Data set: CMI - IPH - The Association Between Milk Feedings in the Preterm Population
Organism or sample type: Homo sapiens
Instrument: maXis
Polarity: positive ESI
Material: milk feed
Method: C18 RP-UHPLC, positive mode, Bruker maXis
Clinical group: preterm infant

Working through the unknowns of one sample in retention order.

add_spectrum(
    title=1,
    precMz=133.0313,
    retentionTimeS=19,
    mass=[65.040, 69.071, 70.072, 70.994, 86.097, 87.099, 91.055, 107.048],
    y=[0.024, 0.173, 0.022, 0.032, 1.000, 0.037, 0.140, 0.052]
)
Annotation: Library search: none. Formula: undetermined.

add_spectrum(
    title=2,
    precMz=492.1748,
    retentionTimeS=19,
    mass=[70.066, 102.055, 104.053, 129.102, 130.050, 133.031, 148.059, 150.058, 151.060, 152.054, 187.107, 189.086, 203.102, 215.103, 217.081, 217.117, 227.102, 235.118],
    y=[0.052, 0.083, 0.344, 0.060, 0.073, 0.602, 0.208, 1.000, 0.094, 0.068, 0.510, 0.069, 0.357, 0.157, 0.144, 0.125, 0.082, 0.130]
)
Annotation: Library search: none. Formula: undetermined. Fragments with one fitting formula: 130.050 C5H8NO3+, 129.102 C6H13N2O+, 102.055 C4H8NO2+, 70.066 C4H8N+.

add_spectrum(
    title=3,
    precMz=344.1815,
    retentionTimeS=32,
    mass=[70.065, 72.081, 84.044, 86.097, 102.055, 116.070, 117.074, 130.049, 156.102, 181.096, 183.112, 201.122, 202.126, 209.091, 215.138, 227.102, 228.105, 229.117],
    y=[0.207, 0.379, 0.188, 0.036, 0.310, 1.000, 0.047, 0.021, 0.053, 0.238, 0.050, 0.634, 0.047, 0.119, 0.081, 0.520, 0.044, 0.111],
    assignment=["C4H8N+", "C4H10N+", "C4H6NO+", "", "C4H8NO2+", "C5H10NO2+", "", "", "C8H14NO2+", "C9H13N2O2+", "C9H15N2O2+", "C9H17N2O3+", "", "C10H13N2O3+", "C10H19N2O3+", "C10H15N2O4+", "", "C10H17N2O4+"]
)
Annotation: Tentatively Glu-Val-Pro, CC(C)C(NC(=O)C(N)CCC(=O)O)C(=O)N1CCCC1C(=O)O or a related isomer (C15H25N3O6, [M+H]+). Likely class: Carboxylic acids and derivatives.
Possible structures for C15H25N3O6 [M+H]+ (probability): Glu-Val-Pro, CC(C)C(NC(=O)C(N)CCC(=O)O)C(=O)N1CCCC1C(=O)O: 0.57 | not listed: 0.43

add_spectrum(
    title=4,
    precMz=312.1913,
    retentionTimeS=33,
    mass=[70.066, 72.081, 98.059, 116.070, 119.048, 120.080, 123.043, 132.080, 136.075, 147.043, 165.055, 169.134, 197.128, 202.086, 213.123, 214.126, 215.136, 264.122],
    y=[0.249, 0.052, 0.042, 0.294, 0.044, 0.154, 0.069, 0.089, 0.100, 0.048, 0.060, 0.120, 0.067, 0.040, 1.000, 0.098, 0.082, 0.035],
    assignment=["", "C4H10N+", "C5H8NO+", "C5H10NO2+", "C8H7O+", "C8H10N+", "C7H7O2+", "C9H10N+", "C8H10NO+", "C9H7O2+", "C9H9O3+", "", "C10H17N2O2+", "", "C10H17N2O3+ (loss of C5H9NO)", "", "", ""]
)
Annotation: [M+H]+ of C15H25N3O4; probably Val-pro-pro, CC(C)C(N)C(=O)N1CCCC1C(=O)N1CCCC1C(=O)O or a near isomer. Likely class: Polypeptides.
Possible structures for C15H25N3O4 [M+H]+ (probability): Val-pro-pro, CC(C)C(N)C(=O)N1CCCC1C(=O)N1CCCC1C(=O)O: 0.73 | not listed: 0.27

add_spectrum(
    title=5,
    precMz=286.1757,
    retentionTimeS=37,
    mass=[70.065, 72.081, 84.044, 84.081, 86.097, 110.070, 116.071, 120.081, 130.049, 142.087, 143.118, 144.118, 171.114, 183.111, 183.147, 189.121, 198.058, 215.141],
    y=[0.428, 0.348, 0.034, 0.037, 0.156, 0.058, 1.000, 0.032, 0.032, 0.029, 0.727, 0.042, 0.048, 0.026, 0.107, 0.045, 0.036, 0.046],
    assignment=["C4H8N+", "C4H10N+", "", "", "C5H12N+", "C5H8N3+", "C5H10NO2+", "", "", "", "C7H15N2O+", "", "", "", "", "", "", ""]
)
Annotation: Tentatively Ala-Val-Pro, CC(N)C(=O)NC(C(=O)N1CCCC1C(=O)O)C(C)C or a related isomer (C13H23N3O4, [M+H]+). Likely class: Carboxylic acids and derivatives.
Possible structures for C13H23N3O4 [M+H]+ (probability): Ala-Val-Pro, CC(N)C(=O)NC(C(=O)N1CCCC1C(=O)O)C(C)C: 0.51 | Val-Ala-Pro, CC(NC(=O)C(N)C(C)C)C(=O)N1CCCC1C(=O)O: 0.04 | CC(C)CC(N)C(=O)NCC(=O)N1CCCC1C(=O)O: 0.04 | not listed: 0.41

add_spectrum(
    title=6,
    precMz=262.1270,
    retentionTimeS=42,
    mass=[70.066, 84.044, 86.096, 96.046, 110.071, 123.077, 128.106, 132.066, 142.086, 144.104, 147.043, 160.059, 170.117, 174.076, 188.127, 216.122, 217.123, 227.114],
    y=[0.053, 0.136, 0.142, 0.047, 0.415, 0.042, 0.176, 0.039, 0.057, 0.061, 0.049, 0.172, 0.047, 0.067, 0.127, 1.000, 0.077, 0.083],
    assignment=["", "C4H6NO+", "C5H12N+", "", "", "", "C7H14NO+", "", "C7H12NO2+", "", "C9H7O2+", "", "C9H16NO2+ (loss of C2H4O4)", "C7H12NO4+ (loss of C4H8O2)", "C9H18NO3+ (loss of C2H2O3)", "C10H18NO4+ (loss of CH2O2)", "", ""]
)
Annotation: Likely formula C11H19NO6 ([M+H]+, ion C11H20NO6+). Likely class: Carboxylic acids and derivatives.
Possible structures for C11H19NO6 [M+H]+ (probability): Leucinopine, CC(C)CC(NC(CCC(=O)O)C(=O)O)C(=O)O: 0.08 | Isoleucinopine, CCC(C)C(NC(CCC(=O)O)C(=O)O)C(=O)O: 0.04 | not listed: 0.88

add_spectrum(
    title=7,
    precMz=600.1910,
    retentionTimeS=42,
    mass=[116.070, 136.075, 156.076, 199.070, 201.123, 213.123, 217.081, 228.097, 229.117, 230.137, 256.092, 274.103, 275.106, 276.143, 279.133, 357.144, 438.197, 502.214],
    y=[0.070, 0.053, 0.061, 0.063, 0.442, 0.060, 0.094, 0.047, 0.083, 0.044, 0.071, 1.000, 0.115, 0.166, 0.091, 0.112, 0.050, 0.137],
    assignment=["C5H10NO2+", "", "C6H10N3O2+", "", "C9H17N2O3+", "", "C8H13N2O5+", "C9H14N3O4+", "C10H17N2O4+", "", "", "", "", "", "", "", "", "C20H32N5O10+ (loss of H3PO4)"]
)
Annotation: Likely formula C20H34N5O14P ([M+H]+, ion C20H35N5O14P+). Likely class: Polypeptides. This scan alone may not settle the call.

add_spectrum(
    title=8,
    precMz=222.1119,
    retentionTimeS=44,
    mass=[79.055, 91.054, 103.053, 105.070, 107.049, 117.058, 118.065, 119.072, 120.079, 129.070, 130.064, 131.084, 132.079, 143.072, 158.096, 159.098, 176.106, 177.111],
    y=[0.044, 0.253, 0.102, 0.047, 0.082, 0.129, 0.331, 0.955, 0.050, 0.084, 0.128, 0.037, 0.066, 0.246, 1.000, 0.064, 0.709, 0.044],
    assignment=["", "C7H7+", "C8H7+", "C8H9+", "C7H7O+", "C8H7N+•", "C8H8N+", "C8H9N+•", "", "C10H9+ (loss of C2H7NO3)", "C9H8N+ (loss of C3H8O3)", "", "C9H10N+ (loss of C3H6O3)", "C10H9N+•", "C11H12N+ (loss of CH2O2 + H2O)", "", "C11H14NO+ (loss of CH2O2)", ""]
)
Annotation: [M+H]+ of C12H15NO3; best candidate, uncertain: 2-(2-oxopropylamino)-3-phenylpropanoic acid, CC(=O)CNC(Cc1ccccc1)C(=O)O. Likely class: Carboxylic acids and derivatives.
Possible structures for C12H15NO3 [M+H]+ (probability): 2-(2-oxopropylamino)-3-phenylpropanoic acid, CC(=O)CNC(Cc1ccccc1)C(=O)O: 0.63 | not listed: 0.37

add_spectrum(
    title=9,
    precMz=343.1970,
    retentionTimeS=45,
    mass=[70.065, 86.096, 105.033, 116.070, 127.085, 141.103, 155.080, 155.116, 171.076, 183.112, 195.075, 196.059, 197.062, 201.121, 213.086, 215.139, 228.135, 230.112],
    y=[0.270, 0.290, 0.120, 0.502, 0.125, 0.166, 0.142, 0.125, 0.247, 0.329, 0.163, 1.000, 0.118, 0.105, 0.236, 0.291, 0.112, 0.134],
    assignment=["C4H8N+", "C5H12N+", "C7H5O+", "C5H10NO2+", "C6H11N2O+", "", "", "", "C7H11N2O3+", "C9H15N2O2+", "C9H11N2O3+", "C9H10NO4+", "", "", "C9H13N2O4+", "C10H19N2O3+", "", "C9H16N3O4+"]
)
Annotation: Tentatively Leu-Asn-Pro, CC(C)CC(N)C(=O)NC(CC(N)=O)C(=O)N1CCCC1C(=O)O or a related isomer (C15H26N4O5, [M+H]+). Likely class: Polypeptides.
Possible structures for C15H26N4O5 [M+H]+ (probability): Leu-Asn-Pro, CC(C)CC(N)C(=O)NC(CC(N)=O)C(=O)N1CCCC1C(=O)O: 0.16 | Ile-Asn-Pro, CCC(C)C(N)C(=O)NC(CC(N)=O)C(=O)N1CCCC1C(=O)O: 0.07 | not listed: 0.77

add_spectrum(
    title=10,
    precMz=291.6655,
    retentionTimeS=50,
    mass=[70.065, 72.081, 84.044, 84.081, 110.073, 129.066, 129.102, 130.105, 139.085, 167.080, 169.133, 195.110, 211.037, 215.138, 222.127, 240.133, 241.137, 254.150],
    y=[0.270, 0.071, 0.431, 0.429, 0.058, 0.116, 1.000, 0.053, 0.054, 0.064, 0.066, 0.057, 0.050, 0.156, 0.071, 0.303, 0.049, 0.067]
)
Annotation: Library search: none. Formula: undetermined. Fragments with one fitting formula: 84.081 C5H10N+, 84.044 C4H6NO+, 72.081 C4H10N+, 70.065 C4H8N+. Often a marker: 84.081 (lysine or pipecolate immonium), 84.044 (glutamate or glutamine fragment), 70.065 (proline immonium); isomers are possible.

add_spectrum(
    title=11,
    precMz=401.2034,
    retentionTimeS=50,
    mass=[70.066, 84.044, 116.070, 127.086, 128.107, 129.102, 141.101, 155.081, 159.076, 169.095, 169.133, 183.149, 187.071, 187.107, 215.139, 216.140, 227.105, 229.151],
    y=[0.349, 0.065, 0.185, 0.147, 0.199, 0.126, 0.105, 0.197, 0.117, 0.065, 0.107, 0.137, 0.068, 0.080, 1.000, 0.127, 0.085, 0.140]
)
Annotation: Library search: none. Formula: undetermined. Fragments with one fitting formula: 159.076 C6H11N2O3+, 116.070 C5H10NO2+, 84.044 C4H6NO+, 70.066 C4H8N+. Often a marker: 70.066 (proline immonium); isomers are possible.

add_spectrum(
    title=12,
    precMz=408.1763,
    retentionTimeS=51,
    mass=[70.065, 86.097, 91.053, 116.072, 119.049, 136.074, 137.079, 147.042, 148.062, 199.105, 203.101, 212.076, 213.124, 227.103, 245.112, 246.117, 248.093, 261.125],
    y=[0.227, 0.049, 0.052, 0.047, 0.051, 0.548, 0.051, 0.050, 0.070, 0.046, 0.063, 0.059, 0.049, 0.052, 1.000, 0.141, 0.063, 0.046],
    assignment=["C4H8N+", "C5H12N+", "C7H7+", "", "C8H7O+", "C8H10NO+", "", "", "", "", "C8H15N2O4+", "C6H14NO7+", "", "", "C10H17N2O5+", "", "", ""]
)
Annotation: [M+H]+ of C19H25N3O7; probably Tyr-Pro-Glu, NC(Cc1ccc(O)cc1)C(=O)N1CCCC1C(=O)NC(CCC(=O)O)C(=O)O or a near isomer. Likely class: Polypeptides.
Possible structures for C19H25N3O7 [M+H]+ (probability): Tyr-Pro-Glu, NC(Cc1ccc(O)cc1)C(=O)N1CCCC1C(=O)NC(CCC(=O)O)C(=O)O: 0.73 | not listed: 0.27

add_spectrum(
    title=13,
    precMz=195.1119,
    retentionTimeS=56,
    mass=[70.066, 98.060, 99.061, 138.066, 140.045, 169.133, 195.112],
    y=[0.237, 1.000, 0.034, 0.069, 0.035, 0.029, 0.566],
    assignment=["", "C5H8NO+ (loss of C5H7NO)", "", "", "", "", "C10H15N2O2+ (precursor)"]
)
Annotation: Ion formula C10H15N2O2+; adduct and structure open. This scan alone may not settle the call.

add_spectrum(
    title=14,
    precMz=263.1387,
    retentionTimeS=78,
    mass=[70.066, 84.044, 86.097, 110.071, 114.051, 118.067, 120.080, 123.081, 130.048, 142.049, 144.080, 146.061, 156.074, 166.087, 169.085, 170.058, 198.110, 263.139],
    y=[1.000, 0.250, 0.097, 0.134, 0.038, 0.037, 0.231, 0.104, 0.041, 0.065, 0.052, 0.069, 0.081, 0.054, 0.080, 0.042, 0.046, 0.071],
    assignment=["C4H8N+", "C4H6NO+", "", "", "", "", "C8H10N+", "", "", "C6H8NO3+", "C10H10N+", "", "", "C9H12NO2+ (loss of C5H7NO)", "C9H13O3+ (loss of C5H6N2)", "", "", "C14H19N2O3+ (precursor)"]
)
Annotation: Tentatively Prolylyphenylalanine, O=C(O)C(Cc1ccccc1)NC(=O)C1CCCN1 or a related isomer (C14H18N2O3, [M+H]+). Likely class: Carboxylic acids and derivatives.
Possible structures for C14H18N2O3 [M+H]+ (probability): Prolylyphenylalanine, O=C(O)C(Cc1ccccc1)NC(=O)C1CCCN1: 0.68 | not listed: 0.32

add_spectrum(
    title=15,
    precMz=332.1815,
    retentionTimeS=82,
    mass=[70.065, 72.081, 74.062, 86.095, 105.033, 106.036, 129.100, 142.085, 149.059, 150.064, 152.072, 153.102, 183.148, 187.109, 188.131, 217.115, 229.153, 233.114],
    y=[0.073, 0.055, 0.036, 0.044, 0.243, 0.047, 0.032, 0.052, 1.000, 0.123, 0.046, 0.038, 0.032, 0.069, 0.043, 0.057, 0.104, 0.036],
    assignment=["C4H8N+", "C4H10N+", "", "C5H12N+", "C7H5O+", "", "", "C7H12NO2+", "C9H9O2+", "", "", "", "", "", "", "", "C11H21N2O3+", ""]
)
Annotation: Best ion formula, uncertain: C14H26N3O6+. This spectrum alone may not be enough to confirm it.

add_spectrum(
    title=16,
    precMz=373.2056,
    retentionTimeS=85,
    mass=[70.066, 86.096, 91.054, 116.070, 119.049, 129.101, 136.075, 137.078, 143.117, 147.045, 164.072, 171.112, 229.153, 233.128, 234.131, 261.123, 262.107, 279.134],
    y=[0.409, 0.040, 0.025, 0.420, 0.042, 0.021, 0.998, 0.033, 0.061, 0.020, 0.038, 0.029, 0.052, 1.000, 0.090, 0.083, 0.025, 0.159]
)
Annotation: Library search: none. Formula: undetermined. Fragments with one fitting formula: 116.070 C5H10NO2+, 70.066 C4H8N+. Often a marker: 70.066 (proline immonium); isomers are possible.

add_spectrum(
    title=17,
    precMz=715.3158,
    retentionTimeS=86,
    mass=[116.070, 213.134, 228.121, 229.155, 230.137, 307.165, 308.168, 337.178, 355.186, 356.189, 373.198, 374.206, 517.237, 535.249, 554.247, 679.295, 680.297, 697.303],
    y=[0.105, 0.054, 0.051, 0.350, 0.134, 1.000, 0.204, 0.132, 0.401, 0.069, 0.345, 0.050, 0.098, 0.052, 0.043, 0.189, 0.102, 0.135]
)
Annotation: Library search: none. Formula: undetermined. Neutral losses: H2O to 697.303, 2 H2O to 679.295. Fragments with one fitting formula: 116.070 C5H10NO2+.

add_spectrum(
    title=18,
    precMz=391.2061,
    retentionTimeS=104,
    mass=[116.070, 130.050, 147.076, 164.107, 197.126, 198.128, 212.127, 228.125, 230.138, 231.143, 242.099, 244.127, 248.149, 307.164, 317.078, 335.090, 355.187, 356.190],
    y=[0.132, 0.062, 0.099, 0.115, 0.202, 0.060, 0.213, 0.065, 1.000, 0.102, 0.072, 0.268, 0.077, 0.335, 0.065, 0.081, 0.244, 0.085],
    assignment=["C5H10NO2+", "C5H8NO3+", "C5H11N2O3+", "", "C10H17N2O2+", "", "C11H18NO3+", "", "C11H20NO4+", "", "", "", "C11H22NO5+", "C16H23N2O4+ (loss of CH8O4)", "", "", "", ""]
)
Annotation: Likely formula C17H30N2O8 ([M+H]+, ion C17H31N2O8+). Likely class: Carboxylic acids and derivatives. This scan alone may not settle the call.
Possible structures for C17H30N2O8 [M+H]+ (probability): CC(C)CC(NCC(=O)C(O)C(O)C(O)CO)C(=O)N1CCCC1C(=O)O (in silico): 0.14 | not listed: 0.86

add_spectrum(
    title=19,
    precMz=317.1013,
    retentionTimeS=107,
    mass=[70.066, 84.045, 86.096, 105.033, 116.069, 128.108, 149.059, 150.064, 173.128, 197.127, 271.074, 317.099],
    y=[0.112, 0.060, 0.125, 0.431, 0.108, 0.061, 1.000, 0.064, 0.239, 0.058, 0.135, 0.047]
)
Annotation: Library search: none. Formula: undetermined. Fragments with one fitting formula: 86.096 C5H12N+, 70.066 C4H8N+.

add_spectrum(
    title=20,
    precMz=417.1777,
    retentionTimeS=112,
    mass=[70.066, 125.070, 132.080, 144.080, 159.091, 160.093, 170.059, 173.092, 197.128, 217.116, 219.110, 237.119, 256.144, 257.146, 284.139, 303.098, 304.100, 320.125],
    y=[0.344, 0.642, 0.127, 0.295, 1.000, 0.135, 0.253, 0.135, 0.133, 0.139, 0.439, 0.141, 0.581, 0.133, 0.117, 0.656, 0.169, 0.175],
    assignment=["", "C6H9N2O+", "C9H10N+", "C10H10N+", "C10H11N2+", "", "C11H8NO+", "C7H13N2O3+", "C10H17N2O2+", "", "", "C7H17N4O5+", "C15H18N3O+", "", "C16H18N3O2+", "C15H15N2O5+", "", ""]
)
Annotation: [M+H]+ of C20H24N4O6; probably O=C(O)CC(NC(=O)C(Cc1c[nH]c2ccccc12)NC(=O)C1CCCN1)C(=O)O or a near isomer.
Possible structures for C20H24N4O6 [M+H]+ (probability): O=C(O)CC(NC(=O)C(Cc1c[nH]c2ccccc12)NC(=O)C1CCCN1)C(=O)O: 0.73 | not listed: 0.27

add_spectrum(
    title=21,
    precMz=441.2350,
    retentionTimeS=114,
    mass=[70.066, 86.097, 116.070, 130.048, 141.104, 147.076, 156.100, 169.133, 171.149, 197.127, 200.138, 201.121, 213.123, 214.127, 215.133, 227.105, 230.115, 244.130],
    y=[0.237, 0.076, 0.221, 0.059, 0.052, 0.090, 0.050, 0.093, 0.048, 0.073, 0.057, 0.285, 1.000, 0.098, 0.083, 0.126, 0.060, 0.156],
    assignment=["C4H8N+", "C5H12N+", "C5H10NO2+", "", "", "C5H11N2O3+", "", "C9H17N2O+", "C9H19N2O+", "C10H17N2O2+", "C9H18N3O2+", "C9H17N2O3+", "C10H17N2O3+", "", "", "C15H15O2+", "", ""]
)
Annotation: Likely formula C20H32N4O7 ([M+H]+, ion C20H33N4O7+).

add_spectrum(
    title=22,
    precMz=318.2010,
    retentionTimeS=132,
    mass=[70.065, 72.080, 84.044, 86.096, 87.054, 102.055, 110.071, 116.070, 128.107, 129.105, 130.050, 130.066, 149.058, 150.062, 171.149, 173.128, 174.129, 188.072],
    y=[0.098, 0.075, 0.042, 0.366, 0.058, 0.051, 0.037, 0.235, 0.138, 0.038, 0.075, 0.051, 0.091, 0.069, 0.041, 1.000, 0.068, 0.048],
    assignment=["C4H8N+", "C4H10N+", "C4H6NO+", "C5H12N+", "", "C4H8NO2+", "", "C5H10NO2+", "C7H14NO+", "", "C5H8NO3+", "", "", "", "C9H19N2O+", "C8H17N2O2+", "", ""]
)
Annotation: Likely formula C14H27N3O5 ([M+H]+, ion C14H28N3O5+).

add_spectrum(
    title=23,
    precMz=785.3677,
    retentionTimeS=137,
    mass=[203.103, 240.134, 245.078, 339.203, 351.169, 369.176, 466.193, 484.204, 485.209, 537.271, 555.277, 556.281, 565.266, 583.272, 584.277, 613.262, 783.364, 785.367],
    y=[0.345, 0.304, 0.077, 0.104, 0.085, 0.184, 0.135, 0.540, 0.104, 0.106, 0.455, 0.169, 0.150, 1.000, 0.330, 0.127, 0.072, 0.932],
    assignment=["", "C11H18N3O3+", "C10H9N6O2+", "", "C21H23N2O3+", "", "", "", "", "", "", "", "", "", "", "", "", ""]
)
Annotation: Likely formula C33H52N8O14 ([M+H]+, ion C33H53N8O14+).
Possible structures for C33H52N8O14 [M+H]+ (probability): CC(C)C(NC(=O)C(CC(=O)O)NC(=O)C(CCC(=O)O)NC(=O)C(CCCCN)NC(=O)C1CCC(=O)N1)C(=O)N1CCCC1C(=O)NC(CO)C(=O)O (in silico): 0.17 | not listed: 0.83

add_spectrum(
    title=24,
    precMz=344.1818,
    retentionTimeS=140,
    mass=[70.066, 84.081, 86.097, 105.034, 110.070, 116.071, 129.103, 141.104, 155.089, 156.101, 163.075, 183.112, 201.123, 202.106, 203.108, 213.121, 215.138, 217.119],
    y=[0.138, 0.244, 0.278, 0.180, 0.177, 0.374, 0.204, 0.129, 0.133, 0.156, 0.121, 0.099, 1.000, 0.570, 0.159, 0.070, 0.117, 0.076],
    assignment=["", "C5H10N+", "C5H12N+", "C7H5O+", "C5H8N3+", "C5H10NO2+", "", "", "", "C8H14NO2+", "C10H11O2+", "C9H15N2O2+", "C9H17N2O3+", "C9H16NO4+", "", "", "C10H19N2O3+", "C9H17N2O4+"]
)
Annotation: Best ion formula, uncertain: C15H26N3O6+.
Possible structures for C15H25N3O6 [M+H]+ (probability): Asp-Leu-Pro, CC(C)CC(NC(=O)C(N)CC(=O)O)C(=O)N1CCCC1C(=O)O: 0.21 | Asp-Ile-Pro, CCC(C)C(NC(=O)C(N)CC(=O)O)C(=O)N1CCCC1C(=O)O: 0.08 | Leu-Asp-Pro, CC(C)CC(N)C(=O)NC(CC(=O)O)C(=O)N1CCCC1C(=O)O: 0.05 | Glu-Val-Pro, CC(C)C(NC(=O)C(N)CCC(=O)O)C(=O)N1CCCC1C(=O)O: 0.04 | not listed: 0.62

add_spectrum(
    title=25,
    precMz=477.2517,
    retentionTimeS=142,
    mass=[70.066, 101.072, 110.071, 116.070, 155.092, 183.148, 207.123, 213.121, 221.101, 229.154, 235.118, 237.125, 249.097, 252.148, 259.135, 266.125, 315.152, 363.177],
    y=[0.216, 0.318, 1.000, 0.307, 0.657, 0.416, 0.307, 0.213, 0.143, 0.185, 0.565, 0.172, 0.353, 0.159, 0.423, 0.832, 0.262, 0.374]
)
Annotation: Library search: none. Formula: undetermined. Fragments with one fitting formula: 155.092 C6H11N4O+, 116.070 C5H10NO2+.
